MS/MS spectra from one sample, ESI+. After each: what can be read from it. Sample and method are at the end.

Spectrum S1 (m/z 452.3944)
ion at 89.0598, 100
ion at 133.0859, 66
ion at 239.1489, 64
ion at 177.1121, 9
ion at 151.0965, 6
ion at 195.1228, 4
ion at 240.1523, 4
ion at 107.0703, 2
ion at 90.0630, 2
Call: Fragment formulas: 239.1489 C10H23O6+, 195.1228 C8H19O5+, 151.0965 C6H15O4+. Likely CCCCCCCCCCCCCCOCCOCCOCCOCCOCCO or a close isomer (C24H50O6, [M+NH4]+). Confidence 0.75. RT = 467 s.
Possible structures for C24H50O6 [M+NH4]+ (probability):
CCCCCCCCCCCCCCOCCOCCOCCOCCOCCO: 0.75
none of these: 0.25

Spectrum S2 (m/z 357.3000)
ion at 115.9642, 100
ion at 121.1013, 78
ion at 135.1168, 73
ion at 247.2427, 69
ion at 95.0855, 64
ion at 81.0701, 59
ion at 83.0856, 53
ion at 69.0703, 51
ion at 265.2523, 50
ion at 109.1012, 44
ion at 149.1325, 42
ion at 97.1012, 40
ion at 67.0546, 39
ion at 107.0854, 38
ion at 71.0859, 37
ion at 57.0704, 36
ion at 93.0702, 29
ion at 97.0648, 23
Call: Ion formula C21H41O4+; adduct and structure open. Confidence 1.00. RT = 467 s

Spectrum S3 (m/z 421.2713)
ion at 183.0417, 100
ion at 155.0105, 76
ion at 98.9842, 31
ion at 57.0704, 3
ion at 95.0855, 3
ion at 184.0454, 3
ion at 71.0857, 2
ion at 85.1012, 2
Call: Tentative composition C21H42O6P+. Confidence 0.58. RT = 468 s

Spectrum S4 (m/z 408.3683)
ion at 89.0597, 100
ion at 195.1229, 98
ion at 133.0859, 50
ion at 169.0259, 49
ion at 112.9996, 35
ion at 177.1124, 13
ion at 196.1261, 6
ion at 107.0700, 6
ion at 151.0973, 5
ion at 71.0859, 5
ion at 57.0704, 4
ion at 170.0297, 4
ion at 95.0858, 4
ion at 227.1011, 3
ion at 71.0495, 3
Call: Tentative composition C22H50NO5+. Confidence 0.66. RT = 470 s.
Possible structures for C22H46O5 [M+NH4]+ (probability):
2-[2-[2-(2-tetradecoxyethoxy)ethoxy]ethoxy]ethanol, CCCCCCCCCCCCCCOCCOCCOCCOCCO: 0.28
CCCCCCCCCCCCC(C)OCCOCCOCCOCCO (in silico): 0.03
none of these: 0.69

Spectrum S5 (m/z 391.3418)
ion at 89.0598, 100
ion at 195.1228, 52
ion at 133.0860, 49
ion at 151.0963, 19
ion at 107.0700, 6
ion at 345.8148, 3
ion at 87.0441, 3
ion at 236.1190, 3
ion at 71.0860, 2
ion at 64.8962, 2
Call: Peaks explained: 195.1228 C8H19O5+, 151.0963 C6H15O4+, 107.0700 C4H11O3+. Likely 2-[2-[2-(2-tetradecoxyethoxy)ethoxy]ethoxy]ethanol, CCCCCCCCCCCCCCOCCOCCOCCOCCO or a close isomer (C22H46O5, [M+H]+). Confidence 0.72. RT = 470 s.
Possible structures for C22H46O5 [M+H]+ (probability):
2-[2-[2-(2-tetradecoxyethoxy)ethoxy]ethoxy]ethanol, CCCCCCCCCCCCCCOCCOCCOCCOCCO: 0.72
none of these: 0.28

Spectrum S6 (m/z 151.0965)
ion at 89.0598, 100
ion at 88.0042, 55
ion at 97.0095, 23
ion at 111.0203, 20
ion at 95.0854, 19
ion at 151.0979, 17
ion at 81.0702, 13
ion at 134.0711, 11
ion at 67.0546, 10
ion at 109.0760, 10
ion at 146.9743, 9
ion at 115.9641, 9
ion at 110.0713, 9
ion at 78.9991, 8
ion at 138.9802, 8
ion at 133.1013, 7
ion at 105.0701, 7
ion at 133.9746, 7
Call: Fragments: 89.0598 C4H9O2+, 67.0546 C5H7+. C6H15O4+; most likely C6H14O4 as [M+H]+. No structure assigned. RT = 470 s

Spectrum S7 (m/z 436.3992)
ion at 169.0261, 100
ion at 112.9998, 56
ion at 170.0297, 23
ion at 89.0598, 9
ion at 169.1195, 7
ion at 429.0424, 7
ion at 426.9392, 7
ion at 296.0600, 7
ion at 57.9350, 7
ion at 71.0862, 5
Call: Ion formula C24H54NO5+; adduct and structure open. This scan alone may not settle the call. Much of the strong signal is not assigned to this ion. RT = 470 s

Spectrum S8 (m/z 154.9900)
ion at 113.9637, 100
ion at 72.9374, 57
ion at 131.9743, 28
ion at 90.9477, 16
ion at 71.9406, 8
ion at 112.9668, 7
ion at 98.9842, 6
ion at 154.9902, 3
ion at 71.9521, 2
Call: Likely inorganic or metal-containing ion. Confidence 0.80. RT = 471 s

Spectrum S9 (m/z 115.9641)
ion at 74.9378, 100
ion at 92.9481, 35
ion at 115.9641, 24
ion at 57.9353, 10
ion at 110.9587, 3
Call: Likely inorganic or metal-containing ion. Confidence 0.80. RT = 471 s

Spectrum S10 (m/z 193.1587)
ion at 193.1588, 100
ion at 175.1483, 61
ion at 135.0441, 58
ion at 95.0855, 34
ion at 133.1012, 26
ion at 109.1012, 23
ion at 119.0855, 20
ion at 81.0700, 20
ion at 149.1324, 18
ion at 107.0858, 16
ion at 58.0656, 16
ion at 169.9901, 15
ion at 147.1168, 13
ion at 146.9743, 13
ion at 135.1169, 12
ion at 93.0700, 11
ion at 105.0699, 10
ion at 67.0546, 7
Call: C13H21O+; most likely C13H20O as [M+H]+. No structure assigned. Confidence 0.80. RT = 472 s

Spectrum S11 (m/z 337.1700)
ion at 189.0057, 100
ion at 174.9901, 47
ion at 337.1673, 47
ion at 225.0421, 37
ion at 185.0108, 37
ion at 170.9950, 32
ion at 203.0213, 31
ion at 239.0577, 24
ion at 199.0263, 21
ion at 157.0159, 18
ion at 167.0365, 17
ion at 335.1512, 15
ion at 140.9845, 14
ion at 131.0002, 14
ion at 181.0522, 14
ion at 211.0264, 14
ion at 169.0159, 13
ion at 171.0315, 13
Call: Probably not a sample metabolite as such: nickel adduct ion, NiC15H35O2S+. Confidence 0.66. RT = 473 s

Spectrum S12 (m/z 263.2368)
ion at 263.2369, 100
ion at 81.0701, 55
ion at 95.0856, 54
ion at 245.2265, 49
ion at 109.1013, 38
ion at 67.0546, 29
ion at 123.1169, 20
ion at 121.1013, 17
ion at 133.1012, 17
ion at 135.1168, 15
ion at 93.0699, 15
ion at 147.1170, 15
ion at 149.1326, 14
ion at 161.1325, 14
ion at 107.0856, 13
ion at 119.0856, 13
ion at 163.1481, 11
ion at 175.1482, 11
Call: Main product ions: 245.2265 C18H29+, 95.0856 C7H11+, 81.0701 C6H9+. Ion formula C18H31O+; adduct and structure open. Confidence 1.00. RT = 474 s

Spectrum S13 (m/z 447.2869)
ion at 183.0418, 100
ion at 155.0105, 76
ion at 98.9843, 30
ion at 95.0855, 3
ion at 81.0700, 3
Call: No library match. Ranked ion formulas (unconfirmed): C23H44O6P+, score 0.71. The first would be C23H43O6P as [M+H]+. Assuming C23H44O6P+: peaks explained: 183.0418 C5H12O5P+, 155.0105 C3H8O5P+, 98.9843 H4O4P+. RT = 475 s

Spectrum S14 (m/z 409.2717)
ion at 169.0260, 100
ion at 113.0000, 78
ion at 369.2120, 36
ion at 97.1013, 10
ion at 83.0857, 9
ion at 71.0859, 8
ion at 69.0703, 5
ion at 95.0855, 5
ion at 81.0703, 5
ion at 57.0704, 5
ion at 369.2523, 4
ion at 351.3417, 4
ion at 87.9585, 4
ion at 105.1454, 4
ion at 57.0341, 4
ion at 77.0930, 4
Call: C20H42O6P+; most likely C20H41O6P as [M+H]+. No structure assigned. Confidence 0.87. RT = 475 s.
Possible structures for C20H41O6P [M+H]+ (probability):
CCCCCCCCCCCCCCCC1OCC(COP(=O)(O)OC)O1 (in silico): 0.19
none of these: 0.81

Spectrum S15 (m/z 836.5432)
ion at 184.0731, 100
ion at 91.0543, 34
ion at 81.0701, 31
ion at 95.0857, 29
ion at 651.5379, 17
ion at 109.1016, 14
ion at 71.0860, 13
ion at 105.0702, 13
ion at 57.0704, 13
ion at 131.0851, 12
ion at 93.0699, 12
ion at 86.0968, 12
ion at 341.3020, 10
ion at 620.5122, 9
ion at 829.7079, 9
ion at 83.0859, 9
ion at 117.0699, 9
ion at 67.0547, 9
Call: Fragment formulas: 184.0731 C5H15NO4P+, 91.0543 C7H7+. Tentative composition C46H79NO10P+. Confidence 0.69. RT = 475 s

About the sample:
Organism or sample type: Mus musculus
Instrument: Q Exactive
Preparation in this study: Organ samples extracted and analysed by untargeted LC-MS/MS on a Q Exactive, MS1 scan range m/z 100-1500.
Sample metadata: material: lung; sex: female
Data set: ABX 3D Mouse Plates 22-28
Tags: 3DMouse
MassIVE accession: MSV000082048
